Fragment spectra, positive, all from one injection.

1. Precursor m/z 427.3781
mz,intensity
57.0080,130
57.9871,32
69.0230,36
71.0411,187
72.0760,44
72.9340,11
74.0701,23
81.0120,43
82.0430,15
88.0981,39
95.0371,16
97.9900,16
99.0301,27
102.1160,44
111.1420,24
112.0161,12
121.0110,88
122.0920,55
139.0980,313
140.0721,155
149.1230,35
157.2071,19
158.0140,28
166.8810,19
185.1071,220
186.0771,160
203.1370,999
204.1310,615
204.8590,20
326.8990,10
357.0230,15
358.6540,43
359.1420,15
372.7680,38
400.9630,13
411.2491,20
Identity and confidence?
Composition C26H51O4+; not identified further. A better scan would help confirm this. Some main peaks are unassigned, so the spectrum may be mixed. Retention time: 53.1 min.

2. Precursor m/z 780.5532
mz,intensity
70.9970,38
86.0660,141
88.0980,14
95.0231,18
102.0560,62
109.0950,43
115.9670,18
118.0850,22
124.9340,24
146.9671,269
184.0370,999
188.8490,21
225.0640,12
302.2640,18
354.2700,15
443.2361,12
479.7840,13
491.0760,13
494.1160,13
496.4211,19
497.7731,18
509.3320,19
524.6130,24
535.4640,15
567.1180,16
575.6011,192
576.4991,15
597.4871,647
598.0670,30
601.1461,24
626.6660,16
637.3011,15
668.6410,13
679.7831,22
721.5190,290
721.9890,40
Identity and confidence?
A weak lead: PC 36:5, C44H79NO8P, [M]+. Estimated probability 0.64. Retention time: 53.1 min.
Annotated peaks: m/z 597.4871 C39H65O4+ loss of C5H14NO4P | m/z 184.0370 C4H11NO5P+

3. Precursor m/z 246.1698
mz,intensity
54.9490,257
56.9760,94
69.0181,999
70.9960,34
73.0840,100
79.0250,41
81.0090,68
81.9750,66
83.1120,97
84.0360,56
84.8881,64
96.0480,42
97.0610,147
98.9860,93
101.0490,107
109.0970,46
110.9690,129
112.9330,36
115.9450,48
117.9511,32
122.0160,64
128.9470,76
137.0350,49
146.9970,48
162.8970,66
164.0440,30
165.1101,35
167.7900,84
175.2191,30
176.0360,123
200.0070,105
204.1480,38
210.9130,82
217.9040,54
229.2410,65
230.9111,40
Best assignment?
Tentative composition C12H24NO4+. Retention time: 53.1 min.

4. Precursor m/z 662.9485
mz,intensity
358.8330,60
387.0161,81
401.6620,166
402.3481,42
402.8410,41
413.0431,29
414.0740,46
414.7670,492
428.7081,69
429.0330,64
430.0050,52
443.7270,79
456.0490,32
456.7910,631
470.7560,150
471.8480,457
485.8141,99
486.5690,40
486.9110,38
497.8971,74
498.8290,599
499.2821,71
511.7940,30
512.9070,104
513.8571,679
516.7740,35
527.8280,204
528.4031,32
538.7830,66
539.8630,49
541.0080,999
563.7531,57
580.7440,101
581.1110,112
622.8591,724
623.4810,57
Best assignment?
Reads as inorganic or metal-containing ion. Estimated probability 0.65. Retention time: 53.1 min.

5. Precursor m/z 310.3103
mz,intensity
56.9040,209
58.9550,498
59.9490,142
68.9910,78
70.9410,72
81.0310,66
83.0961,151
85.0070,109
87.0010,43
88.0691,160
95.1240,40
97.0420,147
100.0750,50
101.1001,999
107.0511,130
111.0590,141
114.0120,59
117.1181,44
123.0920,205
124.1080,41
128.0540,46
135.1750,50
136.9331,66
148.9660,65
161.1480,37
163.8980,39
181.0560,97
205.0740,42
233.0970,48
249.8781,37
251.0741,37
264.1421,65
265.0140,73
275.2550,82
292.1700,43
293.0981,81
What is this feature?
Tentative composition C20H40NO+. Some main peaks are unassigned, so the spectrum may be mixed. Retention time: 53.1 min.

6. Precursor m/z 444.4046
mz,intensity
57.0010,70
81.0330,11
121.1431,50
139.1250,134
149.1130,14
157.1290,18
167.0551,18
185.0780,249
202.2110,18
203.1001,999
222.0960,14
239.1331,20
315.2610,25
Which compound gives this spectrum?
Composition C26H54NO4+; not identified further. A better scan would help confirm this. Some main peaks are unassigned, so the spectrum may be mixed. Retention time: 53.1 min.

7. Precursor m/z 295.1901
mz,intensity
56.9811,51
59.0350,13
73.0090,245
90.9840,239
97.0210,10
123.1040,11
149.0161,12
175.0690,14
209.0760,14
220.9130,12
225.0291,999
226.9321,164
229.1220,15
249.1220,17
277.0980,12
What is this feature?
Reads as siloxane background ion. A better scan would help confirm this. Estimated probability 0.93. Retention time: 53.1 min.

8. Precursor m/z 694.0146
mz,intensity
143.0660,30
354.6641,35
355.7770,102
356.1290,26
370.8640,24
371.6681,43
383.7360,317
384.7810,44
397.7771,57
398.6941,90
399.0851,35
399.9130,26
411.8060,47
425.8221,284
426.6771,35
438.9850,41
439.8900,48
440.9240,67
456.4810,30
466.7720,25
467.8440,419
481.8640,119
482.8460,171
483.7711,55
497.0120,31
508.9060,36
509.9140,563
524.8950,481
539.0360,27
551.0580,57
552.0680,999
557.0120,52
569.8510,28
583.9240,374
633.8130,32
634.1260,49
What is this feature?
Reads as inorganic or metal-containing ion. Estimated probability 0.65. Retention time: 53.1 min.

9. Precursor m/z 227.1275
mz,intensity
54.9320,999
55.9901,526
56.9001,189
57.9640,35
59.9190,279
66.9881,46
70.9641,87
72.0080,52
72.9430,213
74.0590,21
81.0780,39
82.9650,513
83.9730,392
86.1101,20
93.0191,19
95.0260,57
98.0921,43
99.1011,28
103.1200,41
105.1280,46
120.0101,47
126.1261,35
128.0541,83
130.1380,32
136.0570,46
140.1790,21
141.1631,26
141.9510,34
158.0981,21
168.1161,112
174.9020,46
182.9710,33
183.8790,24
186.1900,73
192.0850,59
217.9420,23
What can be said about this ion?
Composition C12H19O4+; not identified further. A better scan would help confirm this. Some main peaks are unassigned, so the spectrum may be mixed. Retention time: 53.1 min.

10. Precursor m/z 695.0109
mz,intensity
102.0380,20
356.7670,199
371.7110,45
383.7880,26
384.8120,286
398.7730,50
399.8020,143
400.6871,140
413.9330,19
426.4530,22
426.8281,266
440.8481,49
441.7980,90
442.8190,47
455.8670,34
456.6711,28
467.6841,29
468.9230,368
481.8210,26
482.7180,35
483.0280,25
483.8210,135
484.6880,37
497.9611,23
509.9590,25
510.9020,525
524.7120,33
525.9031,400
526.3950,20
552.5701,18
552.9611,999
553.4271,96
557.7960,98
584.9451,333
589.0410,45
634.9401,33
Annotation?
Reads as inorganic or metal-containing ion. Estimated probability 0.65. Retention time: 53.1 min.

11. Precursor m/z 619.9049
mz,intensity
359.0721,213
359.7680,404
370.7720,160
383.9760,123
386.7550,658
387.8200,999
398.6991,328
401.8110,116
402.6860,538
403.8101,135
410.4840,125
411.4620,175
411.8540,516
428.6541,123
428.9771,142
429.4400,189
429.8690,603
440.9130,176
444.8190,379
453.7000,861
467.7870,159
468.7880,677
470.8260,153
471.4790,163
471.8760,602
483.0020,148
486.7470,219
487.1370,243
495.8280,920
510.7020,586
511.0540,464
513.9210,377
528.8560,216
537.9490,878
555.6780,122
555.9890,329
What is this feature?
Reads as inorganic or metal-containing ion. Estimated probability 0.65. Retention time: 53.1 min.

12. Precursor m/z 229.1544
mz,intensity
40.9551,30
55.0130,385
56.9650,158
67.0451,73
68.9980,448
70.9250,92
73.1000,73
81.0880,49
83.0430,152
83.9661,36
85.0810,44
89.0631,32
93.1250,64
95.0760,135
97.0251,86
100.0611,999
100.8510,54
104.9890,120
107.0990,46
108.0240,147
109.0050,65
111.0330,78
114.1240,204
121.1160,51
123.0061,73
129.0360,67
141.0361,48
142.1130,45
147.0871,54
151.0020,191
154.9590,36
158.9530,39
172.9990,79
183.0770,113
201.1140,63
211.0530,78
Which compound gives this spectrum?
Tentative composition C11H21N2O3+. A better scan would help confirm this. Some main peaks are unassigned, so the spectrum may be mixed. Retention time: 53.1 min.

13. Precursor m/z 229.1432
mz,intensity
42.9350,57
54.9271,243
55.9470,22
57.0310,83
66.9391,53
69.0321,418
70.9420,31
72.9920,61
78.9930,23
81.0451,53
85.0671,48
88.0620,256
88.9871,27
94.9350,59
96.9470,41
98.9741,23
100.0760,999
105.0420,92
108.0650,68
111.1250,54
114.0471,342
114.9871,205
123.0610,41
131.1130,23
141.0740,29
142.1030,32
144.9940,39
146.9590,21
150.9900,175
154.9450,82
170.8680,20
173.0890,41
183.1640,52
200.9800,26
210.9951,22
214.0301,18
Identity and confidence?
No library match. Formula: undetermined. Retention time: 53.1 min.

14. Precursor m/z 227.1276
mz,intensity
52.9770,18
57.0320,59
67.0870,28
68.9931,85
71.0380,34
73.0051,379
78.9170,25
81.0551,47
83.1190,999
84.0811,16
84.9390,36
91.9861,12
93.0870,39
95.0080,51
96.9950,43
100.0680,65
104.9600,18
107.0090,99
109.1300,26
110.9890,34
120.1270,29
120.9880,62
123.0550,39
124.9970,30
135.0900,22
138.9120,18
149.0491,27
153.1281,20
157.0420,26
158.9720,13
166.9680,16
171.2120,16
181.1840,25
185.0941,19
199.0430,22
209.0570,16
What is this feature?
Composition C12H19O4+; not identified further. A better scan would help confirm this. Some main peaks are unassigned, so the spectrum may be mixed. Retention time: 53.1 min.

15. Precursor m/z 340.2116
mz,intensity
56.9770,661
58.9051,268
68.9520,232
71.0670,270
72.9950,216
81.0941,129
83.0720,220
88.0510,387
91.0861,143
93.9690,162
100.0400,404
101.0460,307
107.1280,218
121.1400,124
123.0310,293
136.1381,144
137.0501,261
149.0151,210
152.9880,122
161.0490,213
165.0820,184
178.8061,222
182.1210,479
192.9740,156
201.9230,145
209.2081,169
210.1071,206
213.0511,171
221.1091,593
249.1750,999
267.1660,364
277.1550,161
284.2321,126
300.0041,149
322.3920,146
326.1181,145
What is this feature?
Tentative composition C18H30NO5+. Retention time: 53.1 min.

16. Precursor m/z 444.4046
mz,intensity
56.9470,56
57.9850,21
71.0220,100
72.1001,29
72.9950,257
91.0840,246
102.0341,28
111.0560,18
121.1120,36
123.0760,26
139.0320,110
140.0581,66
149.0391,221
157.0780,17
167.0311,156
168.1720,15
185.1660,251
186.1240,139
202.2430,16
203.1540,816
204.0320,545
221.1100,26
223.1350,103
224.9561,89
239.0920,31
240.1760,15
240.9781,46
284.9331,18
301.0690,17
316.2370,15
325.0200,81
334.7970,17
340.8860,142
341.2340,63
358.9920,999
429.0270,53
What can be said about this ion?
Composition C26H54NO4+; not identified further. A better scan would help confirm this. Some main peaks are unassigned, so the spectrum may be mixed. Retention time: 53.1 min.

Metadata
Organism or sample type: Homo sapiens
Instrument: Orbitrap Eclipse
Preparation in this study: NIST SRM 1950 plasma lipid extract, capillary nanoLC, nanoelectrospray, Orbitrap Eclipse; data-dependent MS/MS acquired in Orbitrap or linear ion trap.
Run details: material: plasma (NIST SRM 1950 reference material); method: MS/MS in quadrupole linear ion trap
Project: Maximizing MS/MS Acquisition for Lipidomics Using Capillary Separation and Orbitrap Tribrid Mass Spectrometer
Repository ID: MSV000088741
